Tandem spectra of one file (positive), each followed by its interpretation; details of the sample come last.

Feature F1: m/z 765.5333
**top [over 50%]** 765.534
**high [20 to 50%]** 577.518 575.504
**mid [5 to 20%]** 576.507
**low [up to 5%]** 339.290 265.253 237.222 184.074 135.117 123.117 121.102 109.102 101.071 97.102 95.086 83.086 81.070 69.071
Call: Fragments with one fitting formula: 135.117 C10H15+, 123.117 C9H15+, 121.102 C9H13+, 109.102 C8H13+, 101.071 C4H9N2O+, 97.102 C7H13+, 95.086 C7H11+, 83.086 C6H11+, 81.070 C6H9+, 69.071 C5H9+. tR 1317 s.

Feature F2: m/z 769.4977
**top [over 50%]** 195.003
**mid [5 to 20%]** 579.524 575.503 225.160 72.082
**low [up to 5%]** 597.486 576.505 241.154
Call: No confident match or formula. tR 1301 s.

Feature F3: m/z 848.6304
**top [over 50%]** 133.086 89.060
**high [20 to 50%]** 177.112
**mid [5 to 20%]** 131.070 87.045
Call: Fragments with one fitting formula: 133.086 C6H13O3+, 89.060 C4H9O2+, 87.045 C4H7O2+. tR 1314 s.

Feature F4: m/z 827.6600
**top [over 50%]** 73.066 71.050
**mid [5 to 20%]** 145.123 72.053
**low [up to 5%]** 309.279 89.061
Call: Fragments with one fitting formula: 145.123 C8H17O2+, 73.066 C4H9O+, 71.050 C4H7O+. tR 1309 s.

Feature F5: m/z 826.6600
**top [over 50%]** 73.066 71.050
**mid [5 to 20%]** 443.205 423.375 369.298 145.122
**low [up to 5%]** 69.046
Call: Fragments with one fitting formula: 73.066 C4H9O+, 71.050 C4H7O+. tR 1302 s.

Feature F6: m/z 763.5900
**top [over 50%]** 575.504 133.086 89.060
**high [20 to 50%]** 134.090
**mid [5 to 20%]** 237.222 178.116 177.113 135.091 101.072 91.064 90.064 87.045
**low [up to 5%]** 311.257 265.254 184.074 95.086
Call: Fragments with one fitting formula: 133.086 C6H13O3+, 101.072 C4H9N2O+, 89.060 C4H9O2+, 87.045 C4H7O2+. tR 1299 s.

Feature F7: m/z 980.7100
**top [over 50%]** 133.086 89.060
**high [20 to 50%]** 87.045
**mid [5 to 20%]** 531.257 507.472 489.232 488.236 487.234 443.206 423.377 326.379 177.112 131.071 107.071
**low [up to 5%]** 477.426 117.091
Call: Fragments with one fitting formula: 133.086 C6H13O3+, 131.071 C6H11O3+, 107.071 C4H11O3+, 89.060 C4H9O2+, 87.045 C4H7O2+. tR 1307 s.

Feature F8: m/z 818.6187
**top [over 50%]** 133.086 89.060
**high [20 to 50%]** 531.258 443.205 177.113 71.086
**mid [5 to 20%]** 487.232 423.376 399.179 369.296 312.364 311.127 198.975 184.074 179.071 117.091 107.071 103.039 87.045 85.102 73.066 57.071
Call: Fragments with one fitting formula: 133.086 C6H13O3+, 117.091 C6H13O2+, 107.071 C4H11O3+, 103.039 C4H7O3+, 89.060 C4H9O2+, 87.045 C4H7O2+, 85.102 C6H13+, 73.066 C4H9O+, 71.086 C5H11+, 57.071 C4H9+. tR 1316 s.

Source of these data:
Organism: Nostoc punctiforme
Mass spectrometer: Q Exactive
Preparation in this study: Colonies and surrounding agar extracted; analysed by UPLC-MS on a Q Exactive.
Genotype: pks2 knockout
Strain: ATCC 29133 (PCC 73102)
Title: Nostoc punctiforme ATCC 29133
